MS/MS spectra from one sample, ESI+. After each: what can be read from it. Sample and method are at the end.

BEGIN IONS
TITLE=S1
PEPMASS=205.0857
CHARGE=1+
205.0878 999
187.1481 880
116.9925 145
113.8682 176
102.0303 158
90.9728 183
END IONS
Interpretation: Tentative composition C12H13O3+. Retention 303 s.

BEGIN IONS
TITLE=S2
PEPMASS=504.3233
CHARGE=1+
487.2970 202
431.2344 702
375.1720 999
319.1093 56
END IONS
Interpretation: Tentative composition C29H47NO4P+. Retention 329 s.
Chance of each structure for C29H43O4P [M+NH4]+: CC(C)(C)c1cc2c(c(C(C)(C)C)c1)OP(=O)(O)Oc1c(cc(C(C)(C)C)cc1C(C)(C)C)C2 47% | not listed 53%
Annotated peaks: 487.2970 = C29H44O4P+ (loss of NH3) | 431.2344 = C25H36O4P+ (loss of C4H11N) | 375.1720 = C21H28O4P+ | 319.1093 = C17H20O4P+

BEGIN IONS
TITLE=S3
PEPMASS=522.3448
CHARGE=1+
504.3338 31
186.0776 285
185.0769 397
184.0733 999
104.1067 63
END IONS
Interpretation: Tentatively the lipid LPC 18:2 (C26H50NO7P, [M+H]+). What was isolated is the M+2 isotope of that ion. Retention 395 s.

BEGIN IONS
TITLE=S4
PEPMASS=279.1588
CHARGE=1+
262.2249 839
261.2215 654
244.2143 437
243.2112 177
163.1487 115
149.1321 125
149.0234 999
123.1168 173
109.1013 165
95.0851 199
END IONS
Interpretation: C16H23O4+; most likely C16H22O4 as [M+H]+. No structure assigned. Retention 279 s.

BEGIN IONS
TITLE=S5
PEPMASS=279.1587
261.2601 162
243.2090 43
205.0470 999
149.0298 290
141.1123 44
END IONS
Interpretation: Composition C16H23O4+; not identified further. This scan alone may not settle the call. Some main peaks are unassigned, so the spectrum may be mixed. Retention 353 s.

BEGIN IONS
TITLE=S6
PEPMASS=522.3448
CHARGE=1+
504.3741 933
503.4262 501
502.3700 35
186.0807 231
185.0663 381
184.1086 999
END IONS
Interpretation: Tentative composition C26H51NO7P+. What was isolated is the M+2 isotope of that ion. Retention 396 s.

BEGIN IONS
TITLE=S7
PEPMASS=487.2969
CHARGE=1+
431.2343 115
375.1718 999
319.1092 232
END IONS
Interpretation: Tentatively CC(C)(C)c1cc2c(c(C(C)(C)C)c1)OP(=O)(O)Oc1c(cc(C(C)(C)C)cc1C(C)(C)C)C2 (C29H43O4P, [M+H]+). Retention 311 s.
Chance of each structure for C29H43O4P [M+H]+: CC(C)(C)c1cc2c(c(C(C)(C)C)c1)OP(=O)(O)Oc1c(cc(C(C)(C)C)cc1C(C)(C)C)C2 54% | CC(C)(C)c1ccc2c(C(C)(C)C)c1Cc1c(C(C)(C)C)ccc(c1C(C)(C)C)OP(=O)(O)O2 4% | COP1(=O)Oc2c(cc(C(C)(C)C)cc2C(C)(C)C)-c2cc(C(C)(C)C)cc(C(C)(C)C)c2O1 4% | CC(C)(C)c1cc2c(c(C(C)(C)C)c1)Cc1c(cc(C(C)(C)C)cc1C(C)(C)C)OP(=O)(O)O2 4% | not listed 34%
Annotated peaks: 431.2343 = C25H36O4P+ (loss of C4H8) | 375.1718 = C21H28O4P+ | 319.1092 = C17H20O4P+

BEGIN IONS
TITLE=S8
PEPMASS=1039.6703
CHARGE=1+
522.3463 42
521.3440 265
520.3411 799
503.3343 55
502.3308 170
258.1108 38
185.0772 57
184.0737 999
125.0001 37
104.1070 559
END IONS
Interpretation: Tentative composition C52H101N2O14P2+. Retention 404 s.
Annotated peaks: 184.0737 = C5H15NO4P+ | 104.1070 = C5H14NO+

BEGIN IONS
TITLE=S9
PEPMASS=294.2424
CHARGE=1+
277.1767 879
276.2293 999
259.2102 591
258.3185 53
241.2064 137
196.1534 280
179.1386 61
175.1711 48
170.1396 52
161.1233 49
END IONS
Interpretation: Tentative composition C18H32NO2+. Some main peaks are unassigned, so the spectrum may be mixed. Retention 301 s.

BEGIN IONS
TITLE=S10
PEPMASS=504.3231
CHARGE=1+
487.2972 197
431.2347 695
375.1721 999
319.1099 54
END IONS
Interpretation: Tentative composition C29H47NO4P+. Retention 351 s.
Chance of each structure for C29H43O4P [M+NH4]+: CC(C)(C)c1cc2c(c(C(C)(C)C)c1)OP(=O)(O)Oc1c(cc(C(C)(C)C)cc1C(C)(C)C)C2 47% | not listed 53%
Annotated peaks: 487.2972 = C29H44O4P+ (loss of NH3) | 431.2347 = C25H36O4P+ (loss of C4H11N) | 375.1721 = C21H28O4P+ | 319.1099 = C17H20O4P+

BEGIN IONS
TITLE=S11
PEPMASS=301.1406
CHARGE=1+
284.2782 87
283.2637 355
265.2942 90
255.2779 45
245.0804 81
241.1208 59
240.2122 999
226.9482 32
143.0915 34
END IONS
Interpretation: Composition C16H22NaO4+; not identified further. Another ion of the same compound would help confirm this. Retention 296 s.

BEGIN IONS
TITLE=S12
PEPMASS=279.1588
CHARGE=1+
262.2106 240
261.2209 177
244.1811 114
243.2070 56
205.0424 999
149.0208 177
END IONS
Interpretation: Composition C16H23O4+; not identified further. This scan alone may not settle the call. Some main peaks are unassigned, so the spectrum may be mixed. Retention 279 s.

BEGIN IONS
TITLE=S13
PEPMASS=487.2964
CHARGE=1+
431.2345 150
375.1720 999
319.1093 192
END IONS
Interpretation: Tentatively CC(C)(C)c1cc2c(c(C(C)(C)C)c1)OP(=O)(O)Oc1c(cc(C(C)(C)C)cc1C(C)(C)C)C2 (C29H43O4P, [M+H]+). Retention 351 s.
Chance of each structure for C29H43O4P [M+H]+: CC(C)(C)c1cc2c(c(C(C)(C)C)c1)OP(=O)(O)Oc1c(cc(C(C)(C)C)cc1C(C)(C)C)C2 54% | CC(C)(C)c1ccc2c(C(C)(C)C)c1Cc1c(C(C)(C)C)ccc(c1C(C)(C)C)OP(=O)(O)O2 4% | COP1(=O)Oc2c(cc(C(C)(C)C)cc2C(C)(C)C)-c2cc(C(C)(C)C)cc(C(C)(C)C)c2O1 4% | CC(C)(C)c1cc2c(c(C(C)(C)C)c1)Cc1c(cc(C(C)(C)C)cc1C(C)(C)C)OP(=O)(O)O2 4% | not listed 34%
Annotated peaks: 431.2345 = C25H36O4P+ (loss of C4H8) | 375.1720 = C21H28O4P+ | 319.1093 = C17H20O4P+

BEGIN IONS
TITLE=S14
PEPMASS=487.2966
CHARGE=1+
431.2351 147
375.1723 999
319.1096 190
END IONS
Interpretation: Tentatively CC(C)(C)c1cc2c(c(C(C)(C)C)c1)OP(=O)(O)Oc1c(cc(C(C)(C)C)cc1C(C)(C)C)C2 (C29H43O4P, [M+H]+). Class: Organic phosphoric acids and derivatives. Retention 320 s.
Chance of each structure for C29H43O4P [M+H]+: CC(C)(C)c1cc2c(c(C(C)(C)C)c1)OP(=O)(O)Oc1c(cc(C(C)(C)C)cc1C(C)(C)C)C2 54% | CC(C)(C)c1ccc2c(C(C)(C)C)c1Cc1c(C(C)(C)C)ccc(c1C(C)(C)C)OP(=O)(O)O2 4% | COP1(=O)Oc2c(cc(C(C)(C)C)cc2C(C)(C)C)-c2cc(C(C)(C)C)cc(C(C)(C)C)c2O1 4% | CC(C)(C)c1cc2c(c(C(C)(C)C)c1)Cc1c(cc(C(C)(C)C)cc1C(C)(C)C)OP(=O)(O)O2 4% | not listed 34%
Annotated peaks: 431.2351 = C25H36O4P+ (loss of C4H8) | 375.1723 = C21H28O4P+ | 319.1096 = C17H20O4P+

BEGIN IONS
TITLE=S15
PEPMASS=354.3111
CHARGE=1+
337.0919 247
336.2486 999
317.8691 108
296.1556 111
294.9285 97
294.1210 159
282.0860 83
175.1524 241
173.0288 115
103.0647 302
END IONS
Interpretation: Tentative composition C20H40N3O2+. This scan alone may not settle the call. Some main peaks are unassigned, so the spectrum may be mixed. Retention 293 s.

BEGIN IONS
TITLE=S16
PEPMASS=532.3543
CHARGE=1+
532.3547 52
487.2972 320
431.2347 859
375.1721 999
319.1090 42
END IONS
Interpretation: Losses from the precursor: C2H7N to 487.2972. Formula candidates: C31H51NO4P+, score 0.20. Retention 339 s.

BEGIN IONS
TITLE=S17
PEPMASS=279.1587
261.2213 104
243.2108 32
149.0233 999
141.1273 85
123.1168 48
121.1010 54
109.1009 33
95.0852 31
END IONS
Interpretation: C16H23O4+; most likely C16H22O4 as [M+H]+. No structure assigned. Class: Benzene and substituted derivatives. Retention 353 s.
Chance of each structure for C16H22O4 [M+H]+: Dibutyl phthalate, CCCCOC(=O)c1ccccc1C(=O)OCCCC 30% | Diisobutyl phthalate, CC(C)COC(=O)c1ccccc1C(=O)OCC(C)C 7% | MEHP, CCCCC(CC)COC(=O)c1ccccc1C(=O)O 5% | not listed 58%
Annotated peaks: 149.0233 = C8H5O3+ | 141.1273 = C9H17O+ | 123.1168 = C9H15+ | 121.1010 = C9H13+

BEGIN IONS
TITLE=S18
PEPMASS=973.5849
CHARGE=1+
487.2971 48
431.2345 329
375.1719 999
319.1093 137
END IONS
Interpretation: Tentative composition C58H87O8P2+. Retention 359 s.
Chance of each structure for C29H43O4P [2M+H]+: CC(C)(C)c1cc2c(c(C(C)(C)C)c1)OP(=O)(O)Oc1c(cc(C(C)(C)C)cc1C(C)(C)C)C2 30% | not listed 70%
Annotated peaks: 375.1719 = C21H28O4P+ | 319.1093 = C17H20O4P+

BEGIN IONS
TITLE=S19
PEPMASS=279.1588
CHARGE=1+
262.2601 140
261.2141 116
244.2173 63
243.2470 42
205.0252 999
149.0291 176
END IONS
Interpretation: Composition C16H23O4+; not identified further. This scan alone may not settle the call. Some main peaks are unassigned, so the spectrum may be mixed. Retention 328 s.

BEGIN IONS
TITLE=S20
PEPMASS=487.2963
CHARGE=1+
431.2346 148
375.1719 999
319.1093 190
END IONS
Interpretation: Tentatively CC(C)(C)c1cc2c(c(C(C)(C)C)c1)OP(=O)(O)Oc1c(cc(C(C)(C)C)cc1C(C)(C)C)C2 (C29H43O4P, [M+H]+). Retention 342 s.
Chance of each structure for C29H43O4P [M+H]+: CC(C)(C)c1cc2c(c(C(C)(C)C)c1)OP(=O)(O)Oc1c(cc(C(C)(C)C)cc1C(C)(C)C)C2 54% | CC(C)(C)c1ccc2c(C(C)(C)C)c1Cc1c(C(C)(C)C)ccc(c1C(C)(C)C)OP(=O)(O)O2 4% | COP1(=O)Oc2c(cc(C(C)(C)C)cc2C(C)(C)C)-c2cc(C(C)(C)C)cc(C(C)(C)C)c2O1 4% | CC(C)(C)c1cc2c(c(C(C)(C)C)c1)Cc1c(cc(C(C)(C)C)cc1C(C)(C)C)OP(=O)(O)O2 4% | not listed 34%
Annotated peaks: 431.2346 = C25H36O4P+ (loss of C4H8) | 375.1719 = C21H28O4P+ | 319.1093 = C17H20O4P+

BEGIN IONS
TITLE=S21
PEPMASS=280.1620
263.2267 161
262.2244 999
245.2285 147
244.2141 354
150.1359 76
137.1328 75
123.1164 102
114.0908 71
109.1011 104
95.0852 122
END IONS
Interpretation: Low-mass fragments fit 123.1164 C9H15+, 109.1011 C8H13+, 95.0852 C7H11+. Retention 299 s.

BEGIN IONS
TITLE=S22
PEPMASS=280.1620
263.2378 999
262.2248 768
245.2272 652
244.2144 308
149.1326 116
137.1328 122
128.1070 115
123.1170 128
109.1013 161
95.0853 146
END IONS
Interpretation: Low-mass fragments fit 128.1070 C7H14NO+, 123.1170 C9H15+, 109.1013 C8H13+, 95.0853 C7H11+. Retention 308 s.

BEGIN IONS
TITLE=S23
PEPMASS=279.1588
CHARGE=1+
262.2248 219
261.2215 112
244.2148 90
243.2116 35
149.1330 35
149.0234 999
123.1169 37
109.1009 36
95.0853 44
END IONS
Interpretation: C16H23O4+; most likely C16H22O4 as [M+H]+. No structure assigned. Class: Benzene and substituted derivatives. Retention 328 s.
Chance of each structure for C16H22O4 [M+H]+: Dibutyl phthalate, CCCCOC(=O)c1ccccc1C(=O)OCCCC 30% | Diisobutyl phthalate, CC(C)COC(=O)c1ccccc1C(=O)OCC(C)C 7% | MEHP, CCCCC(CC)COC(=O)c1ccccc1C(=O)O 5% | not listed 58%
Annotated peaks: 149.0234 = C8H5O3+ | 95.0853 = C7H11+

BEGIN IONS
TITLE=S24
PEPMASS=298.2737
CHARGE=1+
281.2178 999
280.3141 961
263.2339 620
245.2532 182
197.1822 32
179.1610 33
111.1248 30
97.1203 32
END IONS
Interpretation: Tentative composition C18H36NO2+. This scan alone may not settle the call. Some main peaks are unassigned, so the spectrum may be mixed. Retention 399 s.

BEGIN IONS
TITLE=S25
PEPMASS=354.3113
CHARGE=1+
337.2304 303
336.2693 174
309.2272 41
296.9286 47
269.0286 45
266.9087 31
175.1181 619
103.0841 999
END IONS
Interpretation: Reads as siloxane background ion. This scan alone may not settle the call. Retention 276 s.

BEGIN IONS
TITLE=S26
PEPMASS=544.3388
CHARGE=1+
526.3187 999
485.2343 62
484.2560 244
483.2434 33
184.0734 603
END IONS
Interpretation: Composition C28H51NO7P+; not identified further. Some main peaks are unassigned, so the spectrum may be mixed. Retention 391 s.

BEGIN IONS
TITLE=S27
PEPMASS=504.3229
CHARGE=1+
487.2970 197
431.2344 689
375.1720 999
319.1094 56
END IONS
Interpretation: Tentative composition C29H47NO4P+. Retention 342 s.
Chance of each structure for C29H43O4P [M+NH4]+: CC(C)(C)c1cc2c(c(C(C)(C)C)c1)OP(=O)(O)Oc1c(cc(C(C)(C)C)cc1C(C)(C)C)C2 47% | not listed 53%
Annotated peaks: 487.2970 = C29H44O4P+ (loss of NH3) | 431.2344 = C25H36O4P+ (loss of C4H11N) | 375.1720 = C21H28O4P+ | 319.1094 = C17H20O4P+

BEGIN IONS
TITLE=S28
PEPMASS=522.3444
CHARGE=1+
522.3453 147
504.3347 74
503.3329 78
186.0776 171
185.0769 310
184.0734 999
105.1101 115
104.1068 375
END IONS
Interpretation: Tentatively the lipid LPC 18:2 (C26H50NO7P, [M+H]+). What was isolated is the M+2 isotope of that ion. Retention 403 s.

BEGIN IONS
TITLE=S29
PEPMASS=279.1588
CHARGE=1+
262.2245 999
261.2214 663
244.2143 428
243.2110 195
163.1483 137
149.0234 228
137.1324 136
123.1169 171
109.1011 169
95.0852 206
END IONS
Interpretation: C16H23O4+; most likely C16H22O4 as [M+H]+. No structure assigned. Retention 288 s.

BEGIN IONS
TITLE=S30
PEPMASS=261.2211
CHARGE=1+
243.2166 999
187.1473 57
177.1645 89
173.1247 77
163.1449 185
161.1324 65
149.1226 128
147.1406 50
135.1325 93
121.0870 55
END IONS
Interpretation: C18H29O+; most likely C18H28O as [M+H]+. No structure assigned. Some main peaks are unassigned, so the spectrum may be mixed. Retention 307 s.

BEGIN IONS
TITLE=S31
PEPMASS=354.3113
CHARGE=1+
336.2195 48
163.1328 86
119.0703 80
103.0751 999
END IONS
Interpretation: Reads as siloxane background ion. This scan alone may not settle the call. Retention 275 s.

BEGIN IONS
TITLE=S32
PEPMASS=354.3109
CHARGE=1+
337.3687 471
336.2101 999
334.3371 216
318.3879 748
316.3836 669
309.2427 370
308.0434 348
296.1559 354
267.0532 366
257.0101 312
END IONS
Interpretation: Tentative composition C20H40N3O2+. This scan alone may not settle the call. Some main peaks are unassigned, so the spectrum may be mixed. Retention 302 s.

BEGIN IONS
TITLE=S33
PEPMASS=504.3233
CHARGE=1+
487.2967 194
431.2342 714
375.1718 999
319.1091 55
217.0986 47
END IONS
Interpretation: Tentative composition C29H47NO4P+. Retention 318 s.
Chance of each structure for C29H43O4P [M+NH4]+: CC(C)(C)c1cc2c(c(C(C)(C)C)c1)OP(=O)(O)Oc1c(cc(C(C)(C)C)cc1C(C)(C)C)C2 47% | not listed 53%
Annotated peaks: 487.2967 = C29H44O4P+ (loss of NH3) | 431.2342 = C25H36O4P+ (loss of C4H11N) | 375.1718 = C21H28O4P+ | 319.1091 = C17H20O4P+ | 217.0986 = C10H18O3P+

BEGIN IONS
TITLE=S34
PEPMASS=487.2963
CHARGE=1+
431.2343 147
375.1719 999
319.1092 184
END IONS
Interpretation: Tentatively CC(C)(C)c1cc2c(c(C(C)(C)C)c1)OP(=O)(O)Oc1c(cc(C(C)(C)C)cc1C(C)(C)C)C2 (C29H43O4P, [M+H]+). Retention 361 s.
Chance of each structure for C29H43O4P [M+H]+: CC(C)(C)c1cc2c(c(C(C)(C)C)c1)OP(=O)(O)Oc1c(cc(C(C)(C)C)cc1C(C)(C)C)C2 54% | CC(C)(C)c1ccc2c(C(C)(C)C)c1Cc1c(C(C)(C)C)ccc(c1C(C)(C)C)OP(=O)(O)O2 4% | COP1(=O)Oc2c(cc(C(C)(C)C)cc2C(C)(C)C)-c2cc(C(C)(C)C)cc(C(C)(C)C)c2O1 4% | CC(C)(C)c1cc2c(c(C(C)(C)C)c1)Cc1c(cc(C(C)(C)C)cc1C(C)(C)C)OP(=O)(O)O2 4% | not listed 34%
Annotated peaks: 431.2343 = C25H36O4P+ (loss of C4H8) | 375.1719 = C21H28O4P+ | 319.1092 = C17H20O4P+

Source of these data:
Source: Homo sapiens
Preparation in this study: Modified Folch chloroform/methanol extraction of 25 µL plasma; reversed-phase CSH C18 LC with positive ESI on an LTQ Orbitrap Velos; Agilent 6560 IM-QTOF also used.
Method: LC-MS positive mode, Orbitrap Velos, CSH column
Extract: modified Folch chloroform/methanol
Material: plasma
Data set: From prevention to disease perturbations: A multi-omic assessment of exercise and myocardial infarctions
